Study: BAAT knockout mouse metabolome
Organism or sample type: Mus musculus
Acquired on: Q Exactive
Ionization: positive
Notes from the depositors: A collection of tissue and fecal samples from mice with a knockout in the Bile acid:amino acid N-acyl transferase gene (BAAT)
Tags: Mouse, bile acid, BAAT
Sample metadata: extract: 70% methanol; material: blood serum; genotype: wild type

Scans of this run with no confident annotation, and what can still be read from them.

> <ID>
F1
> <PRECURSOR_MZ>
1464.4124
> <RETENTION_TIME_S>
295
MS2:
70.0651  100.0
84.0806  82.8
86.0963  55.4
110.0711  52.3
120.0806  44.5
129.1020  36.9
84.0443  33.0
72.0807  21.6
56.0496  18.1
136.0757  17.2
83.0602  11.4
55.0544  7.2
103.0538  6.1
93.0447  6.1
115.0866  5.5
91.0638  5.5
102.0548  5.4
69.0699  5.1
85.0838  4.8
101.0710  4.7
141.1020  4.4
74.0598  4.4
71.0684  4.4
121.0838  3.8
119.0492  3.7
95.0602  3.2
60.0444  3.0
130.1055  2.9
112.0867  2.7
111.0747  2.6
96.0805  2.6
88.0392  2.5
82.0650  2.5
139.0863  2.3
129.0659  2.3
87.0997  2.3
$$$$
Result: Fragments with one fitting formula: 136.0757 C8H10NO+, 129.1020 C6H13N2O+, 120.0806 C8H10N+, 115.0866 C5H11N2O+, 110.0711 C5H8N3+, 103.0538 C8H7+, 102.0548 C4H8NO2+, 93.0447 C5H5N2+, 86.0963 C5H12N+, 84.0806 C5H10N+, 84.0443 C4H6NO+, 83.0602 C4H7N2+, 72.0807 C4H10N+, 70.0651 C4H8N+, 69.0699 C5H9+, 56.0496 C3H6N+, 55.0544 C4H7+.

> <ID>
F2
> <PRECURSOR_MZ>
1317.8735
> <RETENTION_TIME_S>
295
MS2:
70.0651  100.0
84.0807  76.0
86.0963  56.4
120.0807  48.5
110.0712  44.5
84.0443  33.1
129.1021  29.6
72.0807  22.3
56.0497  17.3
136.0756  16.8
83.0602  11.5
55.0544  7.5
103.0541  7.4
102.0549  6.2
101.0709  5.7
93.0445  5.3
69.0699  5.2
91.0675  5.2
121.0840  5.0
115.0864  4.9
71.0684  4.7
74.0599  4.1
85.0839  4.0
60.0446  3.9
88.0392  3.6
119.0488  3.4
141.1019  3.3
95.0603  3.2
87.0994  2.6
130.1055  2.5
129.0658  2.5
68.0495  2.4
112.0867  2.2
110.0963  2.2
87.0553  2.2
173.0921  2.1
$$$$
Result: Fragments with one fitting formula: 136.0756 C8H10NO+, 129.1021 C6H13N2O+, 120.0807 C8H10N+, 110.0712 C5H8N3+, 103.0541 C8H7+, 102.0549 C4H8NO2+, 101.0709 C4H9N2O+, 93.0445 C5H5N2+, 86.0963 C5H12N+, 84.0807 C5H10N+, 84.0443 C4H6NO+, 83.0602 C4H7N2+, 72.0807 C4H10N+, 70.0651 C4H8N+, 69.0699 C5H9+, 56.0497 C3H6N+, 55.0544 C4H7+.

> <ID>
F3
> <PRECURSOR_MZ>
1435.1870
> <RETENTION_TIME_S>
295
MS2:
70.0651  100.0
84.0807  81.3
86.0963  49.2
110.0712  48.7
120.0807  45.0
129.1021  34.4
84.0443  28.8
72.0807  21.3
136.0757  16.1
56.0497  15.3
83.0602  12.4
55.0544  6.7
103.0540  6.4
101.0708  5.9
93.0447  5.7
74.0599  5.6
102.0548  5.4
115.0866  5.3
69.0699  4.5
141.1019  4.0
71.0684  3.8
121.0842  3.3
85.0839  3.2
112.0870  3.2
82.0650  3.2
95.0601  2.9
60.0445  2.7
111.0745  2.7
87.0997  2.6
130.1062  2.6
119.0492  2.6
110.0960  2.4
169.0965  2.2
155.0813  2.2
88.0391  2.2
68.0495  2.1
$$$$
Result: Fragments with one fitting formula: 136.0757 C8H10NO+, 129.1021 C6H13N2O+, 120.0807 C8H10N+, 115.0866 C5H11N2O+, 110.0712 C5H8N3+, 103.0540 C8H7+, 102.0548 C4H8NO2+, 101.0708 C4H9N2O+, 93.0447 C5H5N2+, 86.0963 C5H12N+, 84.0807 C5H10N+, 84.0443 C4H6NO+, 83.0602 C4H7N2+, 74.0599 C3H8NO+, 72.0807 C4H10N+, 70.0651 C4H8N+, 56.0497 C3H6N+, 55.0544 C4H7+.

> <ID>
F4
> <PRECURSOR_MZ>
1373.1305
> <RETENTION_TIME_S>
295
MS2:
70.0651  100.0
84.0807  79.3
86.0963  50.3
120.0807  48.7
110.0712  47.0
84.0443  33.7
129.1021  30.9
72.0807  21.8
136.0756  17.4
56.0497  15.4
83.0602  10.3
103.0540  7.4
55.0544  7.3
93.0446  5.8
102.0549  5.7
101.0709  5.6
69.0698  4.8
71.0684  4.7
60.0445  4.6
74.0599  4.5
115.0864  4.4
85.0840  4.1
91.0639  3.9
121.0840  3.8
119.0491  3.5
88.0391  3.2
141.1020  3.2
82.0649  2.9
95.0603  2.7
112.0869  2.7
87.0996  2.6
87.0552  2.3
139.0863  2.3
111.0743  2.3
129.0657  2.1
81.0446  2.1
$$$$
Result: Fragments with one fitting formula: 136.0756 C8H10NO+, 129.1021 C6H13N2O+, 120.0807 C8H10N+, 110.0712 C5H8N3+, 103.0540 C8H7+, 102.0549 C4H8NO2+, 101.0709 C4H9N2O+, 93.0446 C5H5N2+, 86.0963 C5H12N+, 84.0807 C5H10N+, 84.0443 C4H6NO+, 83.0602 C4H7N2+, 72.0807 C4H10N+, 70.0651 C4H8N+, 56.0497 C3H6N+, 55.0544 C4H7+.

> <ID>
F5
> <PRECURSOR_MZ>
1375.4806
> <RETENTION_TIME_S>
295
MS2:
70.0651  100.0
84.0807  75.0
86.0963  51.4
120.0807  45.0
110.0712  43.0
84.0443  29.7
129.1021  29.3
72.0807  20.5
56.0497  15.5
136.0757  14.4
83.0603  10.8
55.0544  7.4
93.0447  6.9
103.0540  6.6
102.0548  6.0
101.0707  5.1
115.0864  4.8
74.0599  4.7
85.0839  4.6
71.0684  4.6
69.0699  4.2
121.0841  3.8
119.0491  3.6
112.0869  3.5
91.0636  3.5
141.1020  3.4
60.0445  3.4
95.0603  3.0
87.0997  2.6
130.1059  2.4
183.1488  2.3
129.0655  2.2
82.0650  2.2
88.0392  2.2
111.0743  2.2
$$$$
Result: Fragments with one fitting formula: 136.0757 C8H10NO+, 129.1021 C6H13N2O+, 120.0807 C8H10N+, 110.0712 C5H8N3+, 103.0540 C8H7+, 102.0548 C4H8NO2+, 101.0707 C4H9N2O+, 93.0447 C5H5N2+, 86.0963 C5H12N+, 84.0807 C5H10N+, 84.0443 C4H6NO+, 83.0603 C4H7N2+, 72.0807 C4H10N+, 70.0651 C4H8N+, 56.0497 C3H6N+, 55.0544 C4H7+.

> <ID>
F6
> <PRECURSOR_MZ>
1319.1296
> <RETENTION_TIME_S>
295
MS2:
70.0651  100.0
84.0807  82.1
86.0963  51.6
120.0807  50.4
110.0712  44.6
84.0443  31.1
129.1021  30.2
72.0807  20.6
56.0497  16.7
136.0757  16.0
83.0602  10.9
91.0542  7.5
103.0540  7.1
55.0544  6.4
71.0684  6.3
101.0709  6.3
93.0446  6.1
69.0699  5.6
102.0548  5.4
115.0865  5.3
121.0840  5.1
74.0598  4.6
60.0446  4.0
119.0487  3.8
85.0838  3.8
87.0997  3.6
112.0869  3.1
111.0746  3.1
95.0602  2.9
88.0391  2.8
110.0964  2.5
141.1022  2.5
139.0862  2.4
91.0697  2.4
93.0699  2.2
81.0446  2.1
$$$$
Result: Fragments with one fitting formula: 136.0757 C8H10NO+, 129.1021 C6H13N2O+, 120.0807 C8H10N+, 115.0865 C5H11N2O+, 110.0712 C5H8N3+, 103.0540 C8H7+, 102.0548 C4H8NO2+, 101.0709 C4H9N2O+, 93.0446 C5H5N2+, 91.0542 C7H7+, 86.0963 C5H12N+, 84.0807 C5H10N+, 84.0443 C4H6NO+, 83.0602 C4H7N2+, 72.0807 C4H10N+, 70.0651 C4H8N+, 69.0699 C5H9+, 56.0497 C3H6N+, 55.0544 C4H7+.

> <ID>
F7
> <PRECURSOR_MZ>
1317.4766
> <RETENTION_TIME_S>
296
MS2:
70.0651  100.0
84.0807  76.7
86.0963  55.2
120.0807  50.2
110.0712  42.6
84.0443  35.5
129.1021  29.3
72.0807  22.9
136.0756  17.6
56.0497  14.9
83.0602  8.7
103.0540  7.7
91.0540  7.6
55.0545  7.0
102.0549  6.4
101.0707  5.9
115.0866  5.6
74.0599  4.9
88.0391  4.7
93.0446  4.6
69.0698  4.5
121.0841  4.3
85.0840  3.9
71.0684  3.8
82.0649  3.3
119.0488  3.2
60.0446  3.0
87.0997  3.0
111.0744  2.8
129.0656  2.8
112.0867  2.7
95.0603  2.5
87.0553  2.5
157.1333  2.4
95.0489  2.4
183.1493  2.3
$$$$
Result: Fragments with one fitting formula: 136.0756 C8H10NO+, 129.1021 C6H13N2O+, 120.0807 C8H10N+, 115.0866 C5H11N2O+, 110.0712 C5H8N3+, 103.0540 C8H7+, 102.0549 C4H8NO2+, 101.0707 C4H9N2O+, 91.0540 C7H7+, 86.0963 C5H12N+, 84.0807 C5H10N+, 84.0443 C4H6NO+, 83.0602 C4H7N2+, 72.0807 C4H10N+, 70.0651 C4H8N+, 56.0497 C3H6N+, 55.0545 C4H7+.

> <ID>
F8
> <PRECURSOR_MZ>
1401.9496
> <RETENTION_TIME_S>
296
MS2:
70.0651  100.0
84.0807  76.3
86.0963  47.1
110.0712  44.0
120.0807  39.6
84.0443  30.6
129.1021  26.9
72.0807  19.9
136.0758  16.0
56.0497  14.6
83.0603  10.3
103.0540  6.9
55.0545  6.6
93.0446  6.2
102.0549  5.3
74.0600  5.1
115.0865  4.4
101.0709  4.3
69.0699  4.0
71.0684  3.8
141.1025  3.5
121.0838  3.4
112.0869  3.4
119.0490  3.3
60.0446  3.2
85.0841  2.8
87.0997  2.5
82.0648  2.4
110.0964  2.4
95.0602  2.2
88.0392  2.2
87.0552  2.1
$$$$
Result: Fragments with one fitting formula: 136.0758 C8H10NO+, 129.1021 C6H13N2O+, 120.0807 C8H10N+, 110.0712 C5H8N3+, 103.0540 C8H7+, 102.0549 C4H8NO2+, 93.0446 C5H5N2+, 86.0963 C5H12N+, 84.0807 C5H10N+, 84.0443 C4H6NO+, 83.0603 C4H7N2+, 74.0600 C3H8NO+, 72.0807 C4H10N+, 70.0651 C4H8N+, 56.0497 C3H6N+, 55.0545 C4H7+.

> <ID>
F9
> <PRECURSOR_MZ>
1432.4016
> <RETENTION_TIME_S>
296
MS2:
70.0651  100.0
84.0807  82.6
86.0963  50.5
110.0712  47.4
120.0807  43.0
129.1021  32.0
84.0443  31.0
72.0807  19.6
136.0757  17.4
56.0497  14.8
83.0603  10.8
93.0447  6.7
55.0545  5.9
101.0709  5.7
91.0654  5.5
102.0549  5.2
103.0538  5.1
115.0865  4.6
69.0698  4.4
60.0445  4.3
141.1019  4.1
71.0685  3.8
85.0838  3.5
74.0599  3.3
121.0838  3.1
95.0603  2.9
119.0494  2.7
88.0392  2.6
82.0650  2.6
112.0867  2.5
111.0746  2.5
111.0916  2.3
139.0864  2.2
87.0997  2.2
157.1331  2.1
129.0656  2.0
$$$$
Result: Fragments with one fitting formula: 136.0757 C8H10NO+, 129.1021 C6H13N2O+, 120.0807 C8H10N+, 110.0712 C5H8N3+, 103.0538 C8H7+, 102.0549 C4H8NO2+, 101.0709 C4H9N2O+, 93.0447 C5H5N2+, 86.0963 C5H12N+, 84.0807 C5H10N+, 84.0443 C4H6NO+, 83.0603 C4H7N2+, 72.0807 C4H10N+, 70.0651 C4H8N+, 56.0497 C3H6N+, 55.0545 C4H7+.

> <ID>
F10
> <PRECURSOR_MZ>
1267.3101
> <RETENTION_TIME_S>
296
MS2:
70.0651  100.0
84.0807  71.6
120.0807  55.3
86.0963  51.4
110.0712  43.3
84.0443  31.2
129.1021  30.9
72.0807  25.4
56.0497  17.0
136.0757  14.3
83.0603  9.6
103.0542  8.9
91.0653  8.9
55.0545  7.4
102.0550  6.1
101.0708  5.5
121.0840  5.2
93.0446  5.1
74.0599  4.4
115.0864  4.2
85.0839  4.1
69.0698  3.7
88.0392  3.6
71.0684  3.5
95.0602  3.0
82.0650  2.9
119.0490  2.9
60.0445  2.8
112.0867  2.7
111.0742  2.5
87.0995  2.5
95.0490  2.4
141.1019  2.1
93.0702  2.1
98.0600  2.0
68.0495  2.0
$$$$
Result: Fragments with one fitting formula: 136.0757 C8H10NO+, 129.1021 C6H13N2O+, 120.0807 C8H10N+, 110.0712 C5H8N3+, 103.0542 C8H7+, 102.0550 C4H8NO2+, 101.0708 C4H9N2O+, 93.0446 C5H5N2+, 86.0963 C5H12N+, 84.0807 C5H10N+, 84.0443 C4H6NO+, 83.0603 C4H7N2+, 72.0807 C4H10N+, 70.0651 C4H8N+, 56.0497 C3H6N+, 55.0545 C4H7+.

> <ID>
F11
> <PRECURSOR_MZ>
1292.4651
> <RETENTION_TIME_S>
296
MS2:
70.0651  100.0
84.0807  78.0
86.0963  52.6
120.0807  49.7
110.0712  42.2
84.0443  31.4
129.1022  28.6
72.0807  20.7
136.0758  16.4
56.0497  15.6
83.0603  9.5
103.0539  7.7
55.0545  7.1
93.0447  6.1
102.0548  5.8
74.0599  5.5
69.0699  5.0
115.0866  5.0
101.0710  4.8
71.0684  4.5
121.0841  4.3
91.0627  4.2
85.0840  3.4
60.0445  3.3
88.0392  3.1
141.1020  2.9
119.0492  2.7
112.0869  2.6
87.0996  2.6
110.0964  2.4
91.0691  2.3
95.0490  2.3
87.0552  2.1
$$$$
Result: Fragments with one fitting formula: 136.0758 C8H10NO+, 129.1022 C6H13N2O+, 120.0807 C8H10N+, 110.0712 C5H8N3+, 103.0539 C8H7+, 102.0548 C4H8NO2+, 93.0447 C5H5N2+, 86.0963 C5H12N+, 84.0807 C5H10N+, 84.0443 C4H6NO+, 83.0603 C4H7N2+, 74.0599 C3H8NO+, 72.0807 C4H10N+, 70.0651 C4H8N+, 69.0699 C5H9+, 56.0497 C3H6N+, 55.0545 C4H7+.

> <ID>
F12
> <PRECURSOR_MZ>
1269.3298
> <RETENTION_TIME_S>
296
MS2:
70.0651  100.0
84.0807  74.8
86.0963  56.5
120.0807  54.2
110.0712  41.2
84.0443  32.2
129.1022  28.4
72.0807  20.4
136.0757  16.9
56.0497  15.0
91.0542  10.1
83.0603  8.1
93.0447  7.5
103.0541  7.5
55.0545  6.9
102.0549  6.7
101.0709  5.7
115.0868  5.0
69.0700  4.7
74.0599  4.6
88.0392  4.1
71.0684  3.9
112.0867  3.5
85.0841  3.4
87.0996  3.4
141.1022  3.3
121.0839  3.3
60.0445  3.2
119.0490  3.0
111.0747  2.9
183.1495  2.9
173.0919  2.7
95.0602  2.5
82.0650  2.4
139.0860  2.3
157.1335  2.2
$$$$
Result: Fragments with one fitting formula: 136.0757 C8H10NO+, 129.1022 C6H13N2O+, 120.0807 C8H10N+, 110.0712 C5H8N3+, 103.0541 C8H7+, 102.0549 C4H8NO2+, 101.0709 C4H9N2O+, 93.0447 C5H5N2+, 91.0542 C7H7+, 86.0963 C5H12N+, 84.0807 C5H10N+, 84.0443 C4H6NO+, 83.0603 C4H7N2+, 72.0807 C4H10N+, 70.0651 C4H8N+, 56.0497 C3H6N+, 55.0545 C4H7+.

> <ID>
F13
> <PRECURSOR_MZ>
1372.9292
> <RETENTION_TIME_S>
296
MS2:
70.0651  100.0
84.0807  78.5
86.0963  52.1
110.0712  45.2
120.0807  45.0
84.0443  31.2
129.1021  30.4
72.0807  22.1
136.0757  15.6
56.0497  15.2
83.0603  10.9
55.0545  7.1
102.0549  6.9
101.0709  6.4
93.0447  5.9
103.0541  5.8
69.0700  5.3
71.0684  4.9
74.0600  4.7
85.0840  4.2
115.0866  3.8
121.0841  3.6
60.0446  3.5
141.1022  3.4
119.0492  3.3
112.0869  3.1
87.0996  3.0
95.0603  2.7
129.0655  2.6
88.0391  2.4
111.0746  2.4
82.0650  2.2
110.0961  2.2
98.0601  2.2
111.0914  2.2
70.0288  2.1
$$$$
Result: Fragments with one fitting formula: 136.0757 C8H10NO+, 129.1021 C6H13N2O+, 120.0807 C8H10N+, 110.0712 C5H8N3+, 103.0541 C8H7+, 102.0549 C4H8NO2+, 101.0709 C4H9N2O+, 93.0447 C5H5N2+, 86.0963 C5H12N+, 84.0807 C5H10N+, 84.0443 C4H6NO+, 83.0603 C4H7N2+, 72.0807 C4H10N+, 70.0651 C4H8N+, 69.0700 C5H9+, 56.0497 C3H6N+, 55.0545 C4H7+.

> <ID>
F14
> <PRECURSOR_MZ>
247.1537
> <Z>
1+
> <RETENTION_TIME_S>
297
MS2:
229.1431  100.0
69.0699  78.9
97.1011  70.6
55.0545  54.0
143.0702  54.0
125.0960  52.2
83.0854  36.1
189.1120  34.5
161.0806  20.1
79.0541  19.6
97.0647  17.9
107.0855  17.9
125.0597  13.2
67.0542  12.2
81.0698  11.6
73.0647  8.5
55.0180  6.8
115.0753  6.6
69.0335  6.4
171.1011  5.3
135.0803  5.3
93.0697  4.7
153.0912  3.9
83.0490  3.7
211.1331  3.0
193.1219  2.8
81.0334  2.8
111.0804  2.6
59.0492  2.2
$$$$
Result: Tentatively 9-(3-hydroxypropoxy)-9-oxononanoic acid, O=C(O)CCCCCCCC(=O)OCCCO (C12H22O5, [M+H]+). Confidence 0.56.
Peak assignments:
55.0180 C3H3O+
55.0545 C4H7+
67.0542 C5H7+
69.0335 C4H5O+
69.0699 C5H9+
73.0647 C4H9O+
79.0541 C6H7+
81.0698 C6H9+
83.0854 C6H11+
93.0697 C7H9+
97.0647 C6H9O+
97.1011 C7H13+
107.0855 C8H11+
115.0753 C6H11O2+
125.0597 C7H9O2+
125.0960 C8H13O+
135.0803 C9H11O+
143.0702 C7H11O3+
161.0806 C7H13O4+ (C5H10O lost)
171.1011 C9H15O3+ (C3H8O2 lost)
189.1120 C9H17O4+ (C3H6O lost)
229.1431 C12H21O4+ (H2O lost)
Structure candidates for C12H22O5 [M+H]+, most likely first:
9-(3-hydroxypropoxy)-9-oxononanoic acid, O=C(O)CCCCCCCC(=O)OCCCO (56%)
7-(5-hydroxypentoxy)-7-oxoheptanoic acid, O=C(O)CCCCCC(=O)OCCCCCO (8%)
9-(2-hydroxypropoxy)-9-oxononanoic acid, CC(O)COC(=O)CCCCCCCC(=O)O (4%)
other (32%)

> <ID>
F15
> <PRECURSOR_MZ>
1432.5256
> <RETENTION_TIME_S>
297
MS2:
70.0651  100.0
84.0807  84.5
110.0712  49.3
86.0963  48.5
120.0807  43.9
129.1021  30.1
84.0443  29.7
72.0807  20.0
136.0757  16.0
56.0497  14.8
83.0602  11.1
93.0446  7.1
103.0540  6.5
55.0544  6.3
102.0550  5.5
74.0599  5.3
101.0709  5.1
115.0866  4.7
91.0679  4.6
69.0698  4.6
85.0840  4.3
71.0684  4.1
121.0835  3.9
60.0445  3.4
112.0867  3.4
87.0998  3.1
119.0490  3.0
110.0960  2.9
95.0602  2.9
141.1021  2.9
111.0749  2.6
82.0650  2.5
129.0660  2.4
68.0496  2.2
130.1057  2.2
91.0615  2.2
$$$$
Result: Fragments with one fitting formula: 136.0757 C8H10NO+, 129.1021 C6H13N2O+, 120.0807 C8H10N+, 110.0712 C5H8N3+, 103.0540 C8H7+, 102.0550 C4H8NO2+, 101.0709 C4H9N2O+, 93.0446 C5H5N2+, 86.0963 C5H12N+, 84.0807 C5H10N+, 84.0443 C4H6NO+, 83.0602 C4H7N2+, 74.0599 C3H8NO+, 72.0807 C4H10N+, 70.0651 C4H8N+, 56.0497 C3H6N+, 55.0544 C4H7+.

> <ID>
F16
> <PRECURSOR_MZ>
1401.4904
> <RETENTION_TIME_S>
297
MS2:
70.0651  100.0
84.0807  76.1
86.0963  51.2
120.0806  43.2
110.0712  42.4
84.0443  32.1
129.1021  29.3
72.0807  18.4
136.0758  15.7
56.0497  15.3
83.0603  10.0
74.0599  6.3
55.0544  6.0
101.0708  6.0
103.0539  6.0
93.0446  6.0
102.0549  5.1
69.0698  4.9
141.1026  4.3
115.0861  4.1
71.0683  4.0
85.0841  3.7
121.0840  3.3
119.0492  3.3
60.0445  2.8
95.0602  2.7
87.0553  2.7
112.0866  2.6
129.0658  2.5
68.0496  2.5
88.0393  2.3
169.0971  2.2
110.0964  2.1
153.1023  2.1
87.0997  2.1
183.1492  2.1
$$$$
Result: Fragments with one fitting formula: 136.0758 C8H10NO+, 129.1021 C6H13N2O+, 120.0806 C8H10N+, 110.0712 C5H8N3+, 103.0539 C8H7+, 102.0549 C4H8NO2+, 101.0708 C4H9N2O+, 93.0446 C5H5N2+, 86.0963 C5H12N+, 84.0807 C5H10N+, 84.0443 C4H6NO+, 83.0603 C4H7N2+, 74.0599 C3H8NO+, 72.0807 C4H10N+, 70.0651 C4H8N+, 56.0497 C3H6N+, 55.0544 C4H7+.
